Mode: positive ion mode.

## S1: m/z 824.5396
86.0938 : 14
124.9992 : 7 C2H6O4P+
146.9802 : 13 C3HNO6+•
184.0731 : 100
185.0778 : 6
239.2394 : 7
249.9365 : 8
305.9779 : 7
346.8247 : 6
387.2786 : 7
395.3438 : 6
405.0148 : 8
414.2442 : 7 C28H32NO2+
414.7744 : 7
500.0612 : 6
573.4743 : 10 C33H65O7+
574.4790 : 6
580.3914 : 7
632.7457 : 7
653.4592 : 6
697.4825 : 10 C39H70O8P+
698.4877 : 8
734.3068 : 8
749.5162 : 6
753.5872 : 7
756.5513 : 38
757.5516 : 16
758.5720 : 10
759.3663 : 6
764.5518 : 8
766.5770 : 7
766.8511 : 6
768.5989 : 11
800.5453 : 6
821.5947 : 7
822.5586 : 9
Interpretation: Best ion formula, uncertain: C45H79NO10P+. Likely class: Glycerophospholipids. Estimated probability 0.82. Observed at 591 s.

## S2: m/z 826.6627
104.1066 : 9 C5H14NO+
133.1329 : 7
144.9870 : 8
146.9812 : 15
184.0731 : 100
185.0739 : 10
186.0769 : 7
231.9292 : 7
239.2395 : 7
304.0408 : 10
327.3015 : 8
340.2848 : 9 C20H38NO3+
349.3692 : 7
352.1951 : 6
437.1741 : 6
479.3127 : 7 C24H48O7P+
489.1330 : 8
574.4952 : 11 C33H69NO4P+
574.6161 : 9
589.3480 : 7
619.5988 : 7 C41H79O3+
626.5855 : 7 C42H76NO2+
651.5198 : 6
697.4835 : 10
698.4809 : 16
715.4411 : 6
729.1127 : 8
755.9140 : 8
756.5438 : 47
757.5598 : 15
758.5397 : 6
765.5710 : 6
766.5747 : 12
803.4056 : 7
808.5751 : 6
811.6304 : 6
Interpretation: Best ion formula, uncertain: C48H93NO7P+. A better scan would help confirm this. Estimated probability 0.72. Observed at 587 s.

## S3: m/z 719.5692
104.1290 : 9
109.0979 : 5
113.0806 : 9
116.1452 : 6
125.0013 : 7
158.9542 : 5
162.1329 : 7
164.0088 : 5
184.0057 : 5
184.0737 : 100
185.0764 : 9
185.8954 : 6
186.0838 : 7
206.8931 : 6
227.1257 : 6
268.2169 : 6
282.2818 : 5
311.0095 : 6
329.1961 : 5
339.2893 : 12 C21H39O3+
342.7758 : 8
343.2286 : 5
344.1979 : 5 C17H31NO4P+
344.7661 : 6
371.1835 : 6
401.0484 : 7
409.9872 : 5
546.7712 : 6
552.5036 : 5
577.5181 : 11
578.5156 : 9 C36H68NO4+
579.5320 : 5 C37H71O4+
604.5844 : 5
642.4339 : 6
665.4408 : 6
683.4371 : 6
Interpretation: Likely the lipid SM 34:1;O3 (C39H79N2O7P, [M+H]+). Estimated probability 0.75. Observed at 590 s.

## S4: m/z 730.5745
95.9255 : 11
109.1019 : 12 C8H13+
114.0699 : 9
125.0015 : 10
134.1071 : 9
137.1351 : 10
138.9100 : 12
146.9776 : 9
179.1811 : 10
184.0738 : 100
184.1107 : 9
231.0550 : 8
259.9534 : 8
278.1055 : 9
284.8558 : 8
287.1620 : 11 C11H28O6P+
337.1712 : 10
337.2738 : 33 C21H37O3+
338.2708 : 15 C20H36NO3+
339.2888 : 14 C21H39O3+
340.2948 : 16
343.2099 : 8
365.2516 : 8
372.6975 : 8
389.1273 : 9
392.2888 : 16
463.7956 : 8
474.1864 : 9
481.0288 : 9
585.5415 : 16
586.5242 : 9
587.5518 : 11 C36H76O3P+
589.5461 : 17
590.5421 : 9
614.1133 : 8
728.5006 : 9
Interpretation: Best ion formula, uncertain: C41H81NO7P+. Observed at 466 s.

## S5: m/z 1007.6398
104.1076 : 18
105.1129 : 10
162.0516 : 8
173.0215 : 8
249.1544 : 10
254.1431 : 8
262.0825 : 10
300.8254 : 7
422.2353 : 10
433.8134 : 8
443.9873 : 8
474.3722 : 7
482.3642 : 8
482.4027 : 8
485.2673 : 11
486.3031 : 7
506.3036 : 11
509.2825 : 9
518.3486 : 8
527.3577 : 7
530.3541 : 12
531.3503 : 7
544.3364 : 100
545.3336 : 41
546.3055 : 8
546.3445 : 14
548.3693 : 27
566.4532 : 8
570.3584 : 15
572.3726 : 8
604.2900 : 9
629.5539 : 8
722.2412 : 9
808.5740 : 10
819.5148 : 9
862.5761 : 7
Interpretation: Low-mass fragments fit 105.1129 C3H13N4+, 104.1076 C5H14NO+. Often a marker: 104.1076 (choline); isomers are possible. Observed at 424 s.

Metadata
Organism: Homo sapiens
MS platform: maXis
Material: sputum
Method: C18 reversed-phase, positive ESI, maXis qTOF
Title: Cross Sectional CF Sputum Samples
